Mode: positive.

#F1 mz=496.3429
496.3427: 100 C31H46NO4+ precursor, 89.0596: 33, 285.2699: 15, 133.0858: 14, 283.2636: 10 C18H35O2+, 85.1011: 9 C6H13+, 283.1746: 7, 284.2679: 6, 415.7226: 6, 401.7014: 5, 112.0861: 5, 105.8915: 5, 79.9843: 4, 79.0548: 4 C6H7+
Annotation: Tentative composition C31H46NO4+. This spectrum alone may not be enough to confirm it. RT 687 s.

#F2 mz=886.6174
886.6198: 100 C55H84NO8+ precursor, 79.0543: 13 C6H7+, 104.1070: 11 C5H14NO+, 91.0545: 9 C7H7+, 558.3782: 7 C33H52NO6+, 117.0698: 7 C9H9+, 93.0697: 6 C7H9+, 105.0698: 6 C8H9+, 95.0854: 5 C7H11+, 81.0702: 5 C6H9+, 119.0858: 5 C9H11+, 192.1234: 4 C8H18NO4+, 131.0848: 4 C10H11+, 157.1014: 4 C12H13+, 699.2272: 4, 398.7961: 4, 107.0857: 4 C8H11+, 134.1656: 3, 114.0261: 3, 361.8760: 3, 93.8984: 3, 205.2565: 3
Annotation: Tentative composition C55H84NO8+. RT 748 s.

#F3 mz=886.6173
886.6193: 100 C55H84NO8+ precursor, 104.1069: 15 C5H14NO+, 91.0542: 12 C7H7+, 558.3803: 7 C33H52NO6+, 93.0698: 7 C7H9+, 79.0543: 6 C6H7+, 105.0700: 6 C8H9+, 131.0857: 4 C10H11+, 752.8313: 4, 117.0701: 4 C9H9+, 489.6954: 4, 319.8217: 3, 736.8480: 3, 129.0698: 3 C10H9+, 152.0646: 3, 190.0316: 3, 95.0857: 3 C7H11+, 386.3771: 3 C27H48N+, 107.0852: 3 C8H11+
Annotation: Tentative composition C55H84NO8+. RT 778 s.

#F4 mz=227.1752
100.1120: 100 C6H14N+ loss of C6H9NO2, 227.1754: 43 C12H23N2O2+ precursor, 209.1648: 35 C12H21N2O+ loss of H2O, 186.0775: 5
Annotation: Ion C12H23N2O2+, likely [M+H]+ of C12H22N2O2; structure open. RT 702 s.
Ranked candidates for C12H22N2O2 [M+H]+: 1,8-diazacyclotetradecane-2,7-dione, O=C1CCCCC(=O)NCCCCCCN1, p=0.56 | not listed, p=0.44

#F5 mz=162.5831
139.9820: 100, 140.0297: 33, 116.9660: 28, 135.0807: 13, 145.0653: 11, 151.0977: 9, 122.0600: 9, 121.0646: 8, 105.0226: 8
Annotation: Formula: undetermined. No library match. RT 179 s.

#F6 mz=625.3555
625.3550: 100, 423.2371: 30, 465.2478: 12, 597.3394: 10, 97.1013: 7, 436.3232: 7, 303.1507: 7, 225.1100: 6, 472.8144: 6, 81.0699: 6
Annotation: Fragments with one fitting formula: 97.1013 C7H13+, 81.0699 C6H9+. Formula: undetermined. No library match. RT 633 s.

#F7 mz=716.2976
144.0655: 100 C6H10NO3+, 182.0811: 73 C9H12NO3+, 150.0550: 46 C8H8NO2+, 269.1134: 38 C12H17N2O5+, 255.0975: 33 C11H15N2O5+, 210.0761: 29 C10H12NO4+, 84.0444: 28 C4H6NO+, 122.0601: 21 C7H8NO+, 227.1028: 18 C10H15N2O4+, 209.0923: 12 C10H13N2O3+, 161.0920: 10 C6H13N2O3+, 270.0970: 10 C12H16NO6+, 624.2495: 10 C27H38N5O12+ loss of C3H8O3, 370.1613: 9 C16H24N3O7+, 684.2693: 9, 287.1239: 9 C12H19N2O6+, 195.0764: 8 C9H11N2O3+, 656.2747: 8, 430.1815: 8 C18H28N3O9+, 353.1336: 7 C16H21N2O7+, 116.0706: 5 C5H10NO2+, 293.1128: 5 C14H17N2O5+
Annotation: Tentative composition C30H46N5O15+. RT 270 s.

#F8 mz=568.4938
90.0550: 100 C3H8NO2+, 89.0597: 70, 133.0858: 36, 326.2688: 34 C19H36NO3+, 344.2797: 14 C19H38NO4+, 97.1012: 13 C7H13+, 85.1013: 12 C6H13+, 177.1122: 12, 83.0856: 10 C6H11+, 81.0700: 7 C6H9+, 551.4510: 6, 95.0854: 6 C7H11+, 219.2110: 6 C16H27+, 111.1166: 6 C8H15+, 135.1165: 5 C10H15+, 109.1015: 5 C8H13+, 121.1013: 4 C9H13+, 117.0906: 4 C6H13O2+
Annotation: Ion C34H66NO5+, likely [M+H]+ of C34H65NO5; structure open. Likely class: Carboxylic acids and derivatives. RT 713 s.
Ranked candidates for C34H65NO5 [M+H]+: COC(=O)CNC(=O)CC(CCCCCCCCCCC(C)C)OC(=O)CCCCCCCCCCCC(C)C (in silico), p=0.08 | CCCCCCCCCCCCCC(CC(=O)NCC(=O)OC)OC(=O)CCCCCCCCCCCC(C)C (in silico), p=0.07 | not listed, p=0.85

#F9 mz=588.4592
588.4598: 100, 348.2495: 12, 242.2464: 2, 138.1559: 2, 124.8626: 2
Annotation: Composition C34H63NNaO5+; not identified further. This ion alone may not settle the call. RT 756 s.

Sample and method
Source given for the study: environmental samples
Instrument: Q Exactive
Method: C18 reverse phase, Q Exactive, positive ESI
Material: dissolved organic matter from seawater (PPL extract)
Extract: solid phase extraction (PPL), methanol
Data set: Lab ETNP 2017 and 2018
